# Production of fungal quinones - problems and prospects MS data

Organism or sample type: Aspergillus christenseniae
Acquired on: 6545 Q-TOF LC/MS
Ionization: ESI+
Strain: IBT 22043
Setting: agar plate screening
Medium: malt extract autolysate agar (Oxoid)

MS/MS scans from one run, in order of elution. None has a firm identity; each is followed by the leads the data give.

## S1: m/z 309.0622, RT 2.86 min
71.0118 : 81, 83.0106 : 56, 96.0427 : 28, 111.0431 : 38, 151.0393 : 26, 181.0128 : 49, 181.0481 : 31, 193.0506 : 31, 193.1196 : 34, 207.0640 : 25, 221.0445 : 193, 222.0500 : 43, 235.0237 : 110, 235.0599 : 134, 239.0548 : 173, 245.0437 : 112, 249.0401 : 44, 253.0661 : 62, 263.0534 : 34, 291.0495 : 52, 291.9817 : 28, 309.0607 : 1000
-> Neutral losses: CH2O2 to 263.0534, CH2O2 + H2O to 245.0437. Fragments with one fitting formula: 71.0118 C3H3O2+. No confident formula. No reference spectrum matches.

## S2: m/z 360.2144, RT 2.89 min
86.0961 : 77 [C5H12N+], 116.0667 : 42, 118.0853 : 198 [C5H12NO2+], 132.1002 : 82 [C6H14NO2+], 176.0919 : 92, 197.1261 : 88 [C10H17N2O2+ (loss of C6H13NO4)], 201.1223 : 1000 [C9H17N2O3+ (loss of C7H13NO3)], 213.1617 : 31, 229.1181 : 619 [C13H15N3O+•], 245.1297 : 101, 256.0766 : 37, 279.1157 : 49, 296.1999 : 96, 297.1955 : 35, 319.0005 : 62, 324.1942 : 71, 342.1994 : 190 [C16H28N3O5+ (loss of H2O)], 360.2091 : 392 [C16H30N3O6+ precursor]
-> Tentative composition C16H30N3O6+.
Possible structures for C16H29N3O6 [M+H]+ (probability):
Leu-Asp-Ile, CCC(C)C(NC(=O)C(CC(=O)O)NC(=O)C(N)CC(C)C)C(=O)O: 8%
Glu-Val-Leu, CC(C)CC(NC(=O)C(NC(=O)C(N)CCC(=O)O)C(C)C)C(=O)O: 8%
something else: 84%

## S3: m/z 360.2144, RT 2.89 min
70.0277 : 105 [C3H4NO+], 70.0645 : 238 [C4H8N+], 86.0957 : 970 [C5H12N+], 116.0696 : 40, 120.0810 : 130, 127.0372 : 33, 143.0804 : 60 [C6H11N2O2+], 157.1313 : 122, 201.1228 : 1000 [C9H17N2O3+ (loss of C7H13NO3)], 213.1221 : 72 [C10H17N2O3+ (loss of C6H13NO3)], 215.1403 : 129, 229.1175 : 31, 253.0820 : 70, 342.0541 : 96, 358.4413 : 53, 360.2115 : 47 [C16H30N3O6+ precursor]
-> [M+H]+ of C16H29N3O6; a weak lead is Asp-Ile-Ile, CCC(C)C(NC(=O)C(NC(=O)C(N)CC(=O)O)C(C)CC)C(=O)O or something close to it.

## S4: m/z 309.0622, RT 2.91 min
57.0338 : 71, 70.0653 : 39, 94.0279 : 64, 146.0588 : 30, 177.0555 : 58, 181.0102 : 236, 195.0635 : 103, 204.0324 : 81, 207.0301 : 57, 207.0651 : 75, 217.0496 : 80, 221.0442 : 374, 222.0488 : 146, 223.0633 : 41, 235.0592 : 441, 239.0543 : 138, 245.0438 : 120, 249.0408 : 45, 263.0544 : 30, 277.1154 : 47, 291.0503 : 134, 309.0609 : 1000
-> Neutral losses: CH2O2 + H2O to 245.0438, C2H2O3 to 235.0592. Fragments with one fitting formula: 70.0653 C4H8N+, 57.0338 C3H5O+. Tentative formulas, best first: C15H9N4O4+, score 0.16. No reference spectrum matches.

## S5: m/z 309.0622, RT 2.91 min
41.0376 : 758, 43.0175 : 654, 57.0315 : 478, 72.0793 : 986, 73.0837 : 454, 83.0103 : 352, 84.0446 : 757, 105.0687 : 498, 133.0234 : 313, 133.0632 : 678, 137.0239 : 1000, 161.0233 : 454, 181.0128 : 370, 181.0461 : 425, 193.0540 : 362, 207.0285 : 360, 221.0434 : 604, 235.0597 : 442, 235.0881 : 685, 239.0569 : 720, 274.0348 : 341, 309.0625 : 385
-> Composition C14H13O8+; not identified further. A better scan would help confirm this.

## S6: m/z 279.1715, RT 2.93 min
85.0279 : 31, 86.0958 : 1000 [C5H12N+ (loss of C10H11NO3)], 120.0783 : 106, 130.0651 : 96 [C9H8N+ (loss of C6H15NO3)], 149.0259 : 47, 166.0841 : 253 [C9H12NO2+ (loss of C6H11NO)], 167.0878 : 30, 185.0689 : 32, 189.0681 : 127, 195.0748 : 83 [C9H11N2O3+ (loss of C6H12)], 198.0395 : 116, 207.0202 : 34, 219.0756 : 84, 261.0728 : 61, 279.1705 : 240 [C15H23N2O3+ precursor]
-> [M+H]+ of C15H22N2O3; a weak lead is H-Leu-Phe-OH, CC(C)CC(N)C(=O)NC(Cc1ccccc1)C(=O)O or something close to it. Class: Carboxylic acids and derivatives. A better scan would help confirm this.
Possible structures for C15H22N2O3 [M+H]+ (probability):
H-Leu-Phe-OH, CC(C)CC(N)C(=O)NC(Cc1ccccc1)C(=O)O: 56%
something else: 44%

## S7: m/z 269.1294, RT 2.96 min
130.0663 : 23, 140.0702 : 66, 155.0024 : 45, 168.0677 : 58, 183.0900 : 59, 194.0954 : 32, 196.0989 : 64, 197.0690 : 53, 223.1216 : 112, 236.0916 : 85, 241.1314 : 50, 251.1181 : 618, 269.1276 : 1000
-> C16H17N2O2+; most likely C16H16N2O2 as [M+H]+. No structure assigned.

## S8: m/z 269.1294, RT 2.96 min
44.0483 : 89 [C2H6N+], 130.0631 : 252, 140.0712 : 94, 156.0474 : 145, 168.0811 : 154, 183.0908 : 279 [C12H11N2+ (loss of C4H6O2)], 194.0959 : 106 [C14H12N+ (loss of C2H5NO2)], 196.0978 : 205 [C13H12N2+•], 200.0930 : 118 [C12H12N2O+•], 210.0912 : 181, 210.1154 : 129, 219.0902 : 267 [C15H11N2+ (loss of CH6O2)], 221.0840 : 85, 223.1217 : 319 [C15H15N2+ (loss of CH2O2)], 225.1377 : 157 [C15H17N2+ (loss of CO2)], 233.1052 : 152 [C16H13N2+ (loss of 2 H2O)], 236.0916 : 352 [C15H12N2O+•], 238.0859 : 172 [C15H12NO2+ (loss of CH5N)], 241.1358 : 137, 251.1181 : 1000, 254.1112 : 118, 269.1279 : 143 [C16H17N2O2+ precursor]
-> C16H17N2O2+; most likely C16H16N2O2 as [M+H]+. No structure assigned.
Possible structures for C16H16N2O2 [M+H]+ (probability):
Rugulovasine B, CNC1Cc2c[nH]c3cccc(c23)C12C=C(C)C(=O)O2: 48%
CC1=CC2(O)c3cccc4[nH]cc(c34)CC2N(C)C1=O: 17%
something else: 35%

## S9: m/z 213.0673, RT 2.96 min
115.0531 : 61 [C9H7+ (loss of C3H2N2O2)], 125.0775 : 139, 140.0483 : 67 [C10H6N+ (loss of C2H3NO2)], 140.0764 : 32, 141.0448 : 40, 167.0599 : 1000 [C11H7N2+ (loss of CH2O2)], 195.0920 : 714
-> C12H9N2O2+; most likely C12H8N2O2 as [M+H]+. No structure assigned. A better scan would help confirm this.
Possible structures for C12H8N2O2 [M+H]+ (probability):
9H-pyrido[3,4-b]indole-3-carboxylic acid, O=C(O)c1cc2c(cn1)[nH]c1ccccc12: 13%
9H-beta-carboline-3-carboxylic acid, O=C(O)c1cc2c3ccccc3nc-2c[nH]1: 4%
something else: 83%

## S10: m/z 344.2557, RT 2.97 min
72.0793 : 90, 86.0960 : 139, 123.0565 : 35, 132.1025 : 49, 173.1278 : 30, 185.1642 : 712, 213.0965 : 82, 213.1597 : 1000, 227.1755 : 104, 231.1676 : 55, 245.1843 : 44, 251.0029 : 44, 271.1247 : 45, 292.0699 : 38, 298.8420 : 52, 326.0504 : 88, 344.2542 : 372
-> Composition C17H34N3O4+; not identified further. A better scan would help confirm this.

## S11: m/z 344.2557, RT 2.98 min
44.0484 : 217 [C2H6N+], 55.0526 : 203, 70.0644 : 54 [C4H8N+], 72.0800 : 883 [C4H10N+], 73.0827 : 67, 85.0279 : 59 [C4H5O2+], 85.9322 : 41, 86.0958 : 1000 [C5H12N+], 88.0370 : 35, 107.0487 : 99 [C7H7O+], 150.0632 : 84, 157.8985 : 64, 194.0577 : 54, 202.9184 : 37, 223.0582 : 42, 225.0552 : 41, 284.8790 : 34
-> [M+H]+ of C17H33N3O4; a weak lead is Val-Leu-Ile, CCC(C)C(NC(=O)C(CC(C)C)NC(=O)C(N)C(C)C)C(=O)O or something close to it. Class: Polypeptides.

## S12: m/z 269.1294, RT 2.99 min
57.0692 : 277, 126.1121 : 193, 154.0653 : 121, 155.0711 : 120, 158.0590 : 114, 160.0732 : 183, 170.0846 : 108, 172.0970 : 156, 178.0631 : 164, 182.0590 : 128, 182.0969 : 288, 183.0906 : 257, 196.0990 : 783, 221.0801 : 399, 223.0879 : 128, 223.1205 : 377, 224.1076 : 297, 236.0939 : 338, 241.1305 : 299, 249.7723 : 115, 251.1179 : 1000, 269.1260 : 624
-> C16H17N2O2+; most likely C16H16N2O2 as [M+H]+. No structure assigned.

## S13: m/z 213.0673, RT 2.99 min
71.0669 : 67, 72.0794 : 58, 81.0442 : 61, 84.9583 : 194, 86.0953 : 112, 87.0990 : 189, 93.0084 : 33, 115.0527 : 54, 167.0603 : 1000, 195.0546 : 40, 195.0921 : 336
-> Tentative composition C12H9N2O2+. A better scan would help confirm this.

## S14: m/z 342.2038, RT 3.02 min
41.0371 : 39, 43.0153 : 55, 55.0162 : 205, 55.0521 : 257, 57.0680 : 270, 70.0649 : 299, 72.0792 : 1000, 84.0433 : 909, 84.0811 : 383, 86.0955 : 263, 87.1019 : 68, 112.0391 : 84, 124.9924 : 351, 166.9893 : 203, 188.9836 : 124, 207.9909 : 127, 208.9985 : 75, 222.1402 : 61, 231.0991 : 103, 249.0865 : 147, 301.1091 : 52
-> Composition C16H28N3O5+; not identified further. A better scan would help confirm this. Much of the strong signal is not assigned to this ion.

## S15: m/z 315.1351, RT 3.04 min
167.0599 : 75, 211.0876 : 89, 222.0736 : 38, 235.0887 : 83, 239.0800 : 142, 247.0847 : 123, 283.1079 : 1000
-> Composition C17H19N2O4+; not identified further. A better scan would help confirm this.

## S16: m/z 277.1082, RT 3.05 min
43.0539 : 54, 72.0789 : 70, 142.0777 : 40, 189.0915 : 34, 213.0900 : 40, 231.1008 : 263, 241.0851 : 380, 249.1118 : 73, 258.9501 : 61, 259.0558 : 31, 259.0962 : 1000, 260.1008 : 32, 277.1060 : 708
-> Composition C15H17O5+; not identified further. A better scan would help confirm this.

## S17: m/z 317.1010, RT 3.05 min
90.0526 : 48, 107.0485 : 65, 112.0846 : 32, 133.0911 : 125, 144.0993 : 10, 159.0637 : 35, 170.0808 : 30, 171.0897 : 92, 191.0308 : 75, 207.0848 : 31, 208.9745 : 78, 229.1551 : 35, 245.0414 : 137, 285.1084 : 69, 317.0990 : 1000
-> Composition C15H18NaO6+; not identified further. Another ion of the same compound would help confirm this.

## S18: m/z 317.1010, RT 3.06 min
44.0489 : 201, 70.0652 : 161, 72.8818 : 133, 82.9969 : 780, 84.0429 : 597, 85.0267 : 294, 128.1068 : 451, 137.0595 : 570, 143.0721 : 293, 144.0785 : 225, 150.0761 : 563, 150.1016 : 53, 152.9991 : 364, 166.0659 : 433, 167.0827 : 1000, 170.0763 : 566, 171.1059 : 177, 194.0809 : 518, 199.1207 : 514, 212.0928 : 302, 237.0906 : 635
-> Fragments with one fitting formula: 137.0595 C8H9O2+, 128.1068 C7H14NO+, 84.0429 C4H6NO+, 70.0652 C4H8N+, 44.0489 C2H6N+. No confident formula. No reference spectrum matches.

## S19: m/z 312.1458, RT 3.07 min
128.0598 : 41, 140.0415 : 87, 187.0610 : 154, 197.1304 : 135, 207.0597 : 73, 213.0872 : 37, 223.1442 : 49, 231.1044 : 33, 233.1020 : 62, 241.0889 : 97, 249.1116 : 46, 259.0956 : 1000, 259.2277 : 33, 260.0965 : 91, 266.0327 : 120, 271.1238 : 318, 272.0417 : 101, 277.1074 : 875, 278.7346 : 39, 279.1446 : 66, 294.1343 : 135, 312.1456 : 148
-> Composition C15H22NO6+; not identified further.

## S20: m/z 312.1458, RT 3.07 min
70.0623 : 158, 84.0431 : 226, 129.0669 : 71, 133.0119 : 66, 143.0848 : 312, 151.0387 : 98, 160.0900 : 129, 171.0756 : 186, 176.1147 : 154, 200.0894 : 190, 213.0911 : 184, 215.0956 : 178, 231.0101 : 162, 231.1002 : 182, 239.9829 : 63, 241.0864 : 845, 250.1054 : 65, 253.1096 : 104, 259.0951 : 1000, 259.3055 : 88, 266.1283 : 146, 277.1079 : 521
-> Composition C15H22NO6+; not identified further.

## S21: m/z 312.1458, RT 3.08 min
43.0535 : 188 [C3H7+], 70.0652 : 264 [C4H8N+], 70.9410 : 296, 90.0435 : 190, 91.0531 : 461 [C7H7+], 109.0518 : 148 [C6H7NO+•], 115.0523 : 151, 127.0532 : 342 [C10H7+ (loss of C5H15NO6)], 128.0606 : 1000 [C10H8+•], 129.0652 : 173, 142.0779 : 253, 143.0859 : 297, 146.0196 : 228, 159.0774 : 199, 160.0511 : 569 [C10H8O2+•], 170.0432 : 172 [C7H8NO4+ (loss of C8H14O2)], 185.0947 : 136 [C13H13O+ (loss of C2H9NO5)], 189.0897 : 244 [C12H13O2+ (loss of C3H9NO4)], 196.0872 : 167 [C14H12O+•], 198.0647 : 142, 201.0911 : 242, 242.9565 : 156
-> Tentative composition C15H22NO6+.

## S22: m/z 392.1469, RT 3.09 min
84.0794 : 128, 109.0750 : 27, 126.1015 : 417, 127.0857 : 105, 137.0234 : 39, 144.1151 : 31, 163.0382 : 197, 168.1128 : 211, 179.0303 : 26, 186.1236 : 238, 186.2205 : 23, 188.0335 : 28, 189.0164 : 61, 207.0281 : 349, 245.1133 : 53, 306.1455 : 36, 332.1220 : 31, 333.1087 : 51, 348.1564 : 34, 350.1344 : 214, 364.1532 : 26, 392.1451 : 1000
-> Tentative formulas, best first: C18H22N3O7+, score 0.80. If right, neutral C18H21N3O7, [M+H]+. If C18H22N3O7+: assigned ions: 332.1220 C16H18N3O5+, 207.0281 C10H7O5+, 188.0335 C10H6NO3+, 168.1128 C8H14N3O+, 163.0382 C9H7O3+, 127.0857 C6H11N2O+, 126.1015 C6H12N3+, 109.0750 C6H9N2+, 84.0794 C5H10N+. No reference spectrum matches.
